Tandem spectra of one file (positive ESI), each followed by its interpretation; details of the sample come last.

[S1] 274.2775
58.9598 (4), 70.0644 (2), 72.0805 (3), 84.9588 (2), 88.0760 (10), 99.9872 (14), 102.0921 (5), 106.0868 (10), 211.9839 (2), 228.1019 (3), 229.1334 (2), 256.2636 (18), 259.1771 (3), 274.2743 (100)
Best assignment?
Tentatively Lauryldiethanolamine, CCCCCCCCCCCCN(CCO)CCO or a related isomer (C16H35NO2, [M+H]+). Estimated probability 0.58. tR 26.0 min.
Structure candidates, most likely first: 58% Lauryldiethanolamine, CCCCCCCCCCCCN(CCO)CCO as [M+H]+; 27% Palmitic acid, CCCCCCCCCCCCCCCC(=O)O as [M+NH4]+; 15% none of these
Annotated peaks: 70.0644: C4H8N+; 72.0805: C4H10N+; 88.0760: C4H10NO+; 102.0921: C5H12NO+; 106.0868: C4H12NO2+; 256.2636: C16H34NO+ (H2O lost); 274.2743: C16H36NO2+ precursor

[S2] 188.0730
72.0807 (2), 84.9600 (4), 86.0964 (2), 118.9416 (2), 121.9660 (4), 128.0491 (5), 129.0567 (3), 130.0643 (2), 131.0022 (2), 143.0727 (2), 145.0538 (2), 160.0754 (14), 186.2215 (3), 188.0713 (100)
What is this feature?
Best ion formula, uncertain: C11H10NO2+. tR 26.0 min.

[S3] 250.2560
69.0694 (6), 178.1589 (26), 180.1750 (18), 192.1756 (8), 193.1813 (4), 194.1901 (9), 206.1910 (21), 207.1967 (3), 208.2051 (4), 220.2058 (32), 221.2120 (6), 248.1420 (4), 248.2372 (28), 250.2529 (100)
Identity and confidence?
Likely formula C17H31N ([M+H]+, ion C17H32N+). Estimated probability 0.75. tR 25.9 min.
Annotated peaks: 69.0694: C5H9+; 178.1589: C12H20N+ (C5H12 lost); 180.1750: C12H22N+ (C5H10 lost); 192.1756: C13H22N+ (C4H10 lost); 194.1901: C13H24N+ (C4H8 lost); 206.1910: C14H24N+ (C3H8 lost); 220.2058: C15H26N+ (C2H6 lost); 250.2529: C17H32N+ precursor

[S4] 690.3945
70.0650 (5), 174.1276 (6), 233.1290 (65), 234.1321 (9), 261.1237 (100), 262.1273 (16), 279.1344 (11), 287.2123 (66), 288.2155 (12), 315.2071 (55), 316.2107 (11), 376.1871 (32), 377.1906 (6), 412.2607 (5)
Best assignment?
Small ions: 174.1276 C12H16N+, 70.0650 C4H8N+. No confident formula. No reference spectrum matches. tR 25.9 min.

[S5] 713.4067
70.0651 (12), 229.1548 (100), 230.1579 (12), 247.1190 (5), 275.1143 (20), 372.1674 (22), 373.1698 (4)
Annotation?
Best ion formula, uncertain: C35H53N8O8+. Estimated probability 0.51. tR 25.8 min.
Annotated peaks: 70.0651: C4H8N+; 229.1548: C11H21N2O3+; 247.1190: C12H15N4O2+; 275.1143: C13H15N4O3+; 372.1674: C18H22N5O4+

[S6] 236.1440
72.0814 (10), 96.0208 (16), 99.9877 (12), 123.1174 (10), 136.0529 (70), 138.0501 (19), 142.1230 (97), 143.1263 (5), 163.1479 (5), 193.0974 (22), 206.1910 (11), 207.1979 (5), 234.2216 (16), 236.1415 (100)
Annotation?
Small ions: 142.1230 C8H16NO+, 72.0814 C4H10N+. No confident formula. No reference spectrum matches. tR 25.8 min.

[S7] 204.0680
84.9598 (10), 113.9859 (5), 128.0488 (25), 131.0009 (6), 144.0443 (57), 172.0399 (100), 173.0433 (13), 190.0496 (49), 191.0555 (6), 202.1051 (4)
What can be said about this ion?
Losses from the precursor: CH4O to 172.0399, C2H4O2 to 144.0443. Tentative formulas, best first: C11H10NO3+ 0.80. Under C11H10NO3+: fragment formulas: 190.0496 C10H8NO3+, 172.0399 C10H6NO2+, 144.0443 C9H6NO+, 128.0488 C9H6N+. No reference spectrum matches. tR 26.0 min.

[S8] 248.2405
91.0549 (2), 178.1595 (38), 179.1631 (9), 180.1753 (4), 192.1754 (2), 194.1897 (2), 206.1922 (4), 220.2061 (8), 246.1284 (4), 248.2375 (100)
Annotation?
Losses from the precursor: C2H4 to 220.2061, C3H6 to 206.1922, C5H8 to 180.1753. Tentative formulas, best first: C17H30N+ 0.53. Under C17H30N+: assigned ions: 220.2061 C15H26N+, 194.1897 C13H24N+, 192.1754 C13H22N+, 180.1753 C12H22N+, 178.1595 C12H20N+, 91.0549 C7H7+. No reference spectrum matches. tR 26.0 min.

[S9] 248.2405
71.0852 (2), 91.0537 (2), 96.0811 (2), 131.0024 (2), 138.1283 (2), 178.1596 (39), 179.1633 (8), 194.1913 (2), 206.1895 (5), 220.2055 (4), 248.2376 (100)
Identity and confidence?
Tentative formulas, best first: C17H30N+ 0.56. Under C17H30N+: fragments: 220.2055 C15H26N+, 194.1913 C13H24N+, 178.1596 C12H20N+, 138.1283 C9H16N+, 96.0811 C6H10N+, 91.0537 C7H7+, 71.0852 C5H11+. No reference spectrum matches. tR 26.0 min.

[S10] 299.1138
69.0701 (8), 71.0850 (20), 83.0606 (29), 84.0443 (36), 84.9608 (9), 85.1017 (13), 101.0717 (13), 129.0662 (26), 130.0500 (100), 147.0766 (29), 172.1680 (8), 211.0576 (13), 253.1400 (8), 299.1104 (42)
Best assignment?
Small ions: 147.0766 C5H11N2O3+, 130.0500 C5H8NO3+, 129.0662 C5H9N2O2+, 101.0717 C4H9N2O+, 85.1017 C6H13+, 84.0443 C4H6NO+, 83.0606 C4H7N2+, 71.0850 C5H11+, 69.0701 C5H9+. Possible markers: 84.0443 (glutamate or glutamine fragment). No confident formula. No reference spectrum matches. tR 26.1 min.

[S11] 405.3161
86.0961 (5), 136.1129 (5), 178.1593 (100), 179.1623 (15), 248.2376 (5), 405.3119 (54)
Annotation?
Tentative formulas, best first: C24H41N2O3+ 0.48. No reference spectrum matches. tR 25.9 min.

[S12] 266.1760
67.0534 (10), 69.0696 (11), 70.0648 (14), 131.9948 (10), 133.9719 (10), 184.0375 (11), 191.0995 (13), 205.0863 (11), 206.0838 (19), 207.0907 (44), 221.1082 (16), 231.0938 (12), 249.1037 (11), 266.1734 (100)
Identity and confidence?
The ion is C13H25NNaO3+. Another ion of the same compound would help confirm this. tR 25.8 min.

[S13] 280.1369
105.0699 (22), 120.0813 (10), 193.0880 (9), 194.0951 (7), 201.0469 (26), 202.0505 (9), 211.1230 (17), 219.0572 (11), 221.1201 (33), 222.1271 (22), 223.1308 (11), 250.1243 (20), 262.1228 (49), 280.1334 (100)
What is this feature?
Best ion formula, uncertain: C18H18NO2+. Estimated probability 0.51. tR 26.0 min.
Annotated peaks: 105.0699: C8H9+; 120.0813: C8H10N+; 193.0880: C14H11N+•; 221.1201: C16H15N+•; 222.1271: C16H16N+ (C2H2O2 lost); 262.1228: C18H16NO+ (H2O lost); 280.1334: C18H18NO2+ precursor

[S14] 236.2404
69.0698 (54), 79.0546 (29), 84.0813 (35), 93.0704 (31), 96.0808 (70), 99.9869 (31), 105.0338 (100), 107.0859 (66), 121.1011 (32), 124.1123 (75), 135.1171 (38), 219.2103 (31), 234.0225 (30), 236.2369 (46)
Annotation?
Best ion formula, uncertain: C16H30N+. This spectrum alone may not be enough to confirm it. Estimated probability 0.73. tR 26.1 min.
Annotated peaks: 69.0698: C5H9+; 79.0546: C6H7+; 84.0813: C5H10N+; 93.0704: C7H9+; 96.0808: C6H10N+; 107.0859: C8H11+; 121.1011: C9H13+; 124.1123: C8H14N+; 135.1171: C10H15+; 219.2103: C16H27+ (NH3 lost); 236.2369: C16H30N+ precursor

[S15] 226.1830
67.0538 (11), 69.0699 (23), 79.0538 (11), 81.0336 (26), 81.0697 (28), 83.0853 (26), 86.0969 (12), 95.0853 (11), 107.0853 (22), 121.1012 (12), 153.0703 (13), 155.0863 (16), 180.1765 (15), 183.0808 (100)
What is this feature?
Best ion formula, uncertain: C13H24NO2+. This scan alone may not settle the call. Estimated probability 0.83. tR 25.8 min.
Annotated peaks: 67.0538: C5H7+; 69.0699: C5H9+; 79.0538: C6H7+; 81.0336: C5H5O+; 81.0697: C6H9+; 83.0853: C6H11+; 86.0969: C5H12N+; 95.0853: C7H11+; 107.0853: C8H11+; 121.1012: C9H13+

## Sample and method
Mass spectrometer: maXis
Preparation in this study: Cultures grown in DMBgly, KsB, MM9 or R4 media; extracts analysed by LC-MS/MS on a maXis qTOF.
Sample: medium: MM9; run type: medium control
Project: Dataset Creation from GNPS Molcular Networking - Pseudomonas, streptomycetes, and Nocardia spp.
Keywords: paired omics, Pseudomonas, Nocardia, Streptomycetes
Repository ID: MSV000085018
